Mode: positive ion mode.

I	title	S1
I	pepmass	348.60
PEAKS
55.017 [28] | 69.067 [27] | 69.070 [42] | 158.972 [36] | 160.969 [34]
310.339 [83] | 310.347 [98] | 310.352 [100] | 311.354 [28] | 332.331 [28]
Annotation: By mass alone: 69.070 C5H9+. Formula: undetermined. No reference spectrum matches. Observed at 1665 s.

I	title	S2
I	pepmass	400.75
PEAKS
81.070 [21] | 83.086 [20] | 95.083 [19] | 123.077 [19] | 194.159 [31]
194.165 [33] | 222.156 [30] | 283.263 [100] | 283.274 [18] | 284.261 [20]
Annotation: By mass alone: 83.086 C6H11+, 81.070 C6H9+. Formula: undetermined. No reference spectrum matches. Observed at 1665 s.

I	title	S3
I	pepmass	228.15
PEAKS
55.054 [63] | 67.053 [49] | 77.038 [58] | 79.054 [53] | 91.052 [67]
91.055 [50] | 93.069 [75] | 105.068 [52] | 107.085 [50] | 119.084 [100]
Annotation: By mass alone: 77.038 C6H5+, 55.054 C4H7+. Formula: undetermined. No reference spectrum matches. Observed at 1665 s.

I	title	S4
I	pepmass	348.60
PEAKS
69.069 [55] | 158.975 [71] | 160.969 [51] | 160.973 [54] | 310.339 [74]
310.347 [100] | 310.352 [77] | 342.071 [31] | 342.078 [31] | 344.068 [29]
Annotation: Formula: undetermined. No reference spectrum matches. Observed at 1666 s.

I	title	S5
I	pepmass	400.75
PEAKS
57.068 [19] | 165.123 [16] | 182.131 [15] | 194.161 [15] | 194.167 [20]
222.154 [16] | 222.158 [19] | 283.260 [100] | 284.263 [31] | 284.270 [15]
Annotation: Formula: undetermined. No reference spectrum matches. Observed at 1666 s.

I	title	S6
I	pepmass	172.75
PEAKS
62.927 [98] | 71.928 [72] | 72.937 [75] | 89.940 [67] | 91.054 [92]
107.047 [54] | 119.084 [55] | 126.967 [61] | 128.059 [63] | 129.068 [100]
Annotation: Formula: undetermined. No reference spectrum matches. Observed at 1666 s.

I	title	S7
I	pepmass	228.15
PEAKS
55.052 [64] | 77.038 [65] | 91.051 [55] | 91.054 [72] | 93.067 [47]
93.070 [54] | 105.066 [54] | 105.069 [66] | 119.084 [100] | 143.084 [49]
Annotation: By mass alone: 93.070 C7H9+, 77.038 C6H5+. Formula: undetermined. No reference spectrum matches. Observed at 1666 s.

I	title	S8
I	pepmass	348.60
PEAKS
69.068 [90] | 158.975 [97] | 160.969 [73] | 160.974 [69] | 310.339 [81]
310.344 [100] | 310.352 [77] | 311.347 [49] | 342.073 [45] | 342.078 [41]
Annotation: Formula: undetermined. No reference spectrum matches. Observed at 1666 s.

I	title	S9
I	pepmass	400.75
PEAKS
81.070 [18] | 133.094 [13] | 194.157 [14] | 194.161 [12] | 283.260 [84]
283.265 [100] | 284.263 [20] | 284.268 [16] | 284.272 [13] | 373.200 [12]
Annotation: By mass alone: 81.070 C6H9+. Formula: undetermined. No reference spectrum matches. Observed at 1666 s.

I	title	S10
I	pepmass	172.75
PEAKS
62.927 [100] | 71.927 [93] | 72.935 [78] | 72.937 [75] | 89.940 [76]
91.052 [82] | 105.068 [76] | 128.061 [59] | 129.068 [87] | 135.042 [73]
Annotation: Formula: undetermined. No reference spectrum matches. Observed at 1667 s.

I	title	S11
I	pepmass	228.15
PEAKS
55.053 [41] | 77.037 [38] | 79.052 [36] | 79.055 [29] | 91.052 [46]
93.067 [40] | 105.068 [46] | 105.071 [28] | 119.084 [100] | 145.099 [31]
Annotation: Formula: undetermined. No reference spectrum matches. Observed at 1667 s.

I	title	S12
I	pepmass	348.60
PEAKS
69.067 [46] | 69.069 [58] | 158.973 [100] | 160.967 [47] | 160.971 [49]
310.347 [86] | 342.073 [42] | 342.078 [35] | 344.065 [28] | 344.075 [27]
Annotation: Formula: undetermined. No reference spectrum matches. Observed at 1667 s.

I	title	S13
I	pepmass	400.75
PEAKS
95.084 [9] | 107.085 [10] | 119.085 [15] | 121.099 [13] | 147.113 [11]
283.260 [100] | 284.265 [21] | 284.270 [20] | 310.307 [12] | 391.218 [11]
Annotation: By mass alone: 147.113 C6H15N2O2+, 119.085 C9H11+. Formula: undetermined. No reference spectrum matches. Observed at 1667 s.

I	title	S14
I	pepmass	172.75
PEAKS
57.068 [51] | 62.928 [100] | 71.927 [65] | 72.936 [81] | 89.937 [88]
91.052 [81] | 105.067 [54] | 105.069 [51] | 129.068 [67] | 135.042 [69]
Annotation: Formula: undetermined. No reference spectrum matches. Observed at 1667 s.

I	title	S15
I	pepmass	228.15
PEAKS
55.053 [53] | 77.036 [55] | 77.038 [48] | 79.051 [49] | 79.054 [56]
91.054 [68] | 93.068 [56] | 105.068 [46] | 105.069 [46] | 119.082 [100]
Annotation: By mass alone: 79.054 C6H7+, 77.038 C6H5+. Formula: undetermined. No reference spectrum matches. Observed at 1667 s.

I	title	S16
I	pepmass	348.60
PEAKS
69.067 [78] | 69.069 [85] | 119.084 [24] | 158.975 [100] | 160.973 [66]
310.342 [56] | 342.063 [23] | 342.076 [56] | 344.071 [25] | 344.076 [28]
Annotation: Formula: undetermined. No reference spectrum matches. Observed at 1668 s.

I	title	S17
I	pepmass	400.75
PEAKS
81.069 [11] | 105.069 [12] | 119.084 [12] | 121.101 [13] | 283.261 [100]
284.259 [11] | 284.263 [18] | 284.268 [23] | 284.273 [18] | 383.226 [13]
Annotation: By mass alone: 121.101 C9H13+. Formula: undetermined. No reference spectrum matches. Observed at 1668 s.

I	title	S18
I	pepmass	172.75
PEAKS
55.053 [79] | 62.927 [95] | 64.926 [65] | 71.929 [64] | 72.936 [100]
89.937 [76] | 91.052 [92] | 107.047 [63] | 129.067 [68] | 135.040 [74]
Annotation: Formula: undetermined. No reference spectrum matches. Observed at 1668 s.

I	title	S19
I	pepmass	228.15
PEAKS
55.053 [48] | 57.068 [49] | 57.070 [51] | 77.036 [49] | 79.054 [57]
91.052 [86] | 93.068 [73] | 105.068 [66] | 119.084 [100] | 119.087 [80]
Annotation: By mass alone: 79.054 C6H7+. Formula: undetermined. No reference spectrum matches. Observed at 1668 s.

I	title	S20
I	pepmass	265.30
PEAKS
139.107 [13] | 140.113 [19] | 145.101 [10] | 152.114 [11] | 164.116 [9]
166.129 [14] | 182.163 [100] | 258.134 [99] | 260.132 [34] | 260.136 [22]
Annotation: Formula: undetermined. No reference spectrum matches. Observed at 1668 s.

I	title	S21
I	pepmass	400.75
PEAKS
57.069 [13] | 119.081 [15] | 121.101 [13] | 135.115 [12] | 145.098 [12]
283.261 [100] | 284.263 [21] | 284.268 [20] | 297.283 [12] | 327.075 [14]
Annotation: By mass alone: 121.101 C9H13+. Formula: undetermined. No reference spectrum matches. Observed at 1668 s.

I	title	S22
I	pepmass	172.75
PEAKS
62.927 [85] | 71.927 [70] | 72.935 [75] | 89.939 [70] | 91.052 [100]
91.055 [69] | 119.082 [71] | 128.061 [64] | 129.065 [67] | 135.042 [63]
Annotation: Formula: undetermined. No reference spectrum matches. Observed at 1669 s.

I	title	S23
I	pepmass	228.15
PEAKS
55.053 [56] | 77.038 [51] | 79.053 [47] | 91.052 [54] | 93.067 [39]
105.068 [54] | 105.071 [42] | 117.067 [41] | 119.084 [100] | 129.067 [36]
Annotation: By mass alone: 77.038 C6H5+. Formula: undetermined. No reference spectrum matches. Observed at 1669 s.

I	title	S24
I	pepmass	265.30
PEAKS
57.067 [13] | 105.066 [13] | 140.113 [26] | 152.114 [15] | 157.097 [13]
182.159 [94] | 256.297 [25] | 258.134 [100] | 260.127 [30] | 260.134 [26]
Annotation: Formula: undetermined. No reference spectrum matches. Observed at 1669 s.

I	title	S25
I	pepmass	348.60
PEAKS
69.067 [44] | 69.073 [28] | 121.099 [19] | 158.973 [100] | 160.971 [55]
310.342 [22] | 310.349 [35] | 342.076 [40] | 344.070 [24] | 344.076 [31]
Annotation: Formula: undetermined. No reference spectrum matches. Observed at 1669 s.

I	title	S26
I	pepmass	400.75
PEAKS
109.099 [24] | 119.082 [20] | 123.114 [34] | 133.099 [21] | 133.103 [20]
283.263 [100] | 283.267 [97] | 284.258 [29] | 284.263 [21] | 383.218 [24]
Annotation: Formula: undetermined. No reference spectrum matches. Observed at 1669 s.

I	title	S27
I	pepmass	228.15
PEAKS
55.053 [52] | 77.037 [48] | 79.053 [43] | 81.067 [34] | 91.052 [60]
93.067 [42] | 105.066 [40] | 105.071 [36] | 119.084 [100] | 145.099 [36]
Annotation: Formula: undetermined. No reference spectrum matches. Observed at 1669 s.

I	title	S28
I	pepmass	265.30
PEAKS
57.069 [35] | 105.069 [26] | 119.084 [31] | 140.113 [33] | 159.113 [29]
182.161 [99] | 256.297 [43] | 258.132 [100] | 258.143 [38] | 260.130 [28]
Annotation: Formula: undetermined. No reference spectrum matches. Observed at 1670 s.

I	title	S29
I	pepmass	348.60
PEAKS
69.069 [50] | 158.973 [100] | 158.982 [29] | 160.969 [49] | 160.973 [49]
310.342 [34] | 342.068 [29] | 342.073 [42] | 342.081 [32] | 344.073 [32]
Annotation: Formula: undetermined. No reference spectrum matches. Observed at 1670 s.

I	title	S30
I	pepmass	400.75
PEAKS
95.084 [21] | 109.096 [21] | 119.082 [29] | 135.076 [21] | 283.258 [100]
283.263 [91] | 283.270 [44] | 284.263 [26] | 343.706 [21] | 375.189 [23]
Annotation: Formula: undetermined. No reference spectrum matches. Observed at 1670 s.

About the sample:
Source given for the study: Water
Study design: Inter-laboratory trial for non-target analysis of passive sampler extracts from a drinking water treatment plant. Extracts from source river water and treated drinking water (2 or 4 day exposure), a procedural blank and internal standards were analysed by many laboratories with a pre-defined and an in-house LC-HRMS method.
Material: drinking water passive sampler extract
Method: in-house method, reversed-phase LC-HRMS
